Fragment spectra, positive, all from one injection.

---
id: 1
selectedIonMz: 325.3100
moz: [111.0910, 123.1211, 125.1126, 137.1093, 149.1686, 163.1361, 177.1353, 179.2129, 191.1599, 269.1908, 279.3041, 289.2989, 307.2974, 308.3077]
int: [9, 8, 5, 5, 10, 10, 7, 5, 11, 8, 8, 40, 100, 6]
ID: Composition C21H41O2+; not identified further. This scan alone may not settle the call. Retention 28.9 min.

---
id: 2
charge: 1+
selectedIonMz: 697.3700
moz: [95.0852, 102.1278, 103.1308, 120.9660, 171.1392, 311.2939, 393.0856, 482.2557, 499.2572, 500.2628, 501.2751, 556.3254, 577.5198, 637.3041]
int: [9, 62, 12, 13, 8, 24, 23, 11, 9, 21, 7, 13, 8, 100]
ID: Low-mass fragments fit 102.1278 C6H16N+, 95.0852 C7H11+. Retention 28.9 min.

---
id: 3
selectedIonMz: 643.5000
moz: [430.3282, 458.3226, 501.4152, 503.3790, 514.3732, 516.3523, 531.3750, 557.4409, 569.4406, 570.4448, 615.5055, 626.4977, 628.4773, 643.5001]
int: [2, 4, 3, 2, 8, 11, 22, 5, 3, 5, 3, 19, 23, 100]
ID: Likely inorganic or metal-containing ion. This scan alone may not settle the call. (p = 0.64). Retention 28.9 min.

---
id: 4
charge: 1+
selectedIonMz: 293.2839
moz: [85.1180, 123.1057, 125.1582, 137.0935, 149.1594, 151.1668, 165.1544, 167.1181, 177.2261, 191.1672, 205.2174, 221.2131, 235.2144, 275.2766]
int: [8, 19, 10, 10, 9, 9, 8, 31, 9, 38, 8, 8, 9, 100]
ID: Composition C20H37O+; not identified further. This scan alone may not settle the call. Retention 29.0 min.

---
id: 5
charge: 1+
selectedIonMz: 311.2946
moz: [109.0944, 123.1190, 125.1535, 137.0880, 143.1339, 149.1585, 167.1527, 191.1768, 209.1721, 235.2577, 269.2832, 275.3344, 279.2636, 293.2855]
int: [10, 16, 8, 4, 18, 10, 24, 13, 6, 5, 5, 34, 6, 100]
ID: Ion formula probably C20H39O2+. Much of the strong signal is not assigned to this ion. Retention 29.0 min.

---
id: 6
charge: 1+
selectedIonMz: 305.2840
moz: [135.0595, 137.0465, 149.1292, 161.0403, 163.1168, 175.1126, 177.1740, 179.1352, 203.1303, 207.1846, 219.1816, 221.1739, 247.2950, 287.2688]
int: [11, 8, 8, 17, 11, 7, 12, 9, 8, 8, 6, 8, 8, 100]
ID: Composition C21H37O+; not identified further. This scan alone may not settle the call. Much of the strong signal is not assigned to this ion. Retention 29.1 min.

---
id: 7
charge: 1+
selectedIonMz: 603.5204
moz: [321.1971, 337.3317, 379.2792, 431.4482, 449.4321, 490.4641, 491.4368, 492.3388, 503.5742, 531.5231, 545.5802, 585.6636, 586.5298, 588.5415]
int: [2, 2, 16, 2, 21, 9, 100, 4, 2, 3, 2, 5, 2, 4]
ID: Likely inorganic or metal-containing ion. This scan alone may not settle the call. (p = 0.72). Retention 29.1 min.

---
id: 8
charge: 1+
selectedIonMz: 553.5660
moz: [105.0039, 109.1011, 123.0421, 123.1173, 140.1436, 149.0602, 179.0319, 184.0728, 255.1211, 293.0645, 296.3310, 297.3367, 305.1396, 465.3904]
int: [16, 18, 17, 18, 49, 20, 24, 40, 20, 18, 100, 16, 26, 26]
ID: Low-mass fragments fit 140.1436 C9H18N+, 123.1173 C9H15+, 109.1011 C8H13+. Retention 29.1 min.

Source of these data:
Species: Homo sapiens
Acquired on: LTQ Orbitrap Velos
Sample metadata: material: primary human airway epithelial cells; treatment: mock infection; time: 36 h; method: lipidomics LC-MS/MS positive mode, HSS T3 column, LTQ Orbitrap Velos
Data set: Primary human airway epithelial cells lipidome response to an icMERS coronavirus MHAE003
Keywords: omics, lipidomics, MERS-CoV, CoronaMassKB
